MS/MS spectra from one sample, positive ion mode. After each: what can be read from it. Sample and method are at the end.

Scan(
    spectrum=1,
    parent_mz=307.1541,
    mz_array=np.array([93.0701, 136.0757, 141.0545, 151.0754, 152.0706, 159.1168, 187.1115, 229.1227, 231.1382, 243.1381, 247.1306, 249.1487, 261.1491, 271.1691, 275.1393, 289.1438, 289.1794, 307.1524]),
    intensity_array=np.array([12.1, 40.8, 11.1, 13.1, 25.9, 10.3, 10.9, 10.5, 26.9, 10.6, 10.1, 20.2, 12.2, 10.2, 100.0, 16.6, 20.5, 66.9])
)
C17H23O5+; most likely C17H22O5 as [M+H]+. No structure assigned. RT 434 s.

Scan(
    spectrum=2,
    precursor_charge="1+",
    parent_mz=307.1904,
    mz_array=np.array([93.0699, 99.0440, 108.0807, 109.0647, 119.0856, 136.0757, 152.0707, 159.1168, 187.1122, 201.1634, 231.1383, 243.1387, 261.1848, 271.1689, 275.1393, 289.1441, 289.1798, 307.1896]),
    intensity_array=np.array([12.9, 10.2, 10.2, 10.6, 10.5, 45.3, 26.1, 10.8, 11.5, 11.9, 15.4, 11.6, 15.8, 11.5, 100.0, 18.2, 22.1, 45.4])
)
The ion is C18H27O4+. RT 434 s.

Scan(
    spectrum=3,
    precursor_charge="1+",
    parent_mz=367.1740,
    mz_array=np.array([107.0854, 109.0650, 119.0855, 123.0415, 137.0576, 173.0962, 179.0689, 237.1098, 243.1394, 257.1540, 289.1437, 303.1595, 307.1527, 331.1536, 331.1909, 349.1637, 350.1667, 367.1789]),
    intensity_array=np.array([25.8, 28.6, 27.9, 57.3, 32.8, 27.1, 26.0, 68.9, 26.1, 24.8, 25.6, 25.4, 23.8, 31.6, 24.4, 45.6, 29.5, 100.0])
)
Losses from the precursor: H2O to 349.1637, 2 H2O to 331.1536, C2H4O2 to 307.1527. Small ions: 119.0855 C9H11+, 109.0650 C7H9O+, 107.0854 C8H11+. No confident formula. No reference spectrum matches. RT 436 s.

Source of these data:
Source given for the study: environmental samples
MS platform: Q Exactive
Material: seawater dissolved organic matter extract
Setting: dark incubation experiment
Extract: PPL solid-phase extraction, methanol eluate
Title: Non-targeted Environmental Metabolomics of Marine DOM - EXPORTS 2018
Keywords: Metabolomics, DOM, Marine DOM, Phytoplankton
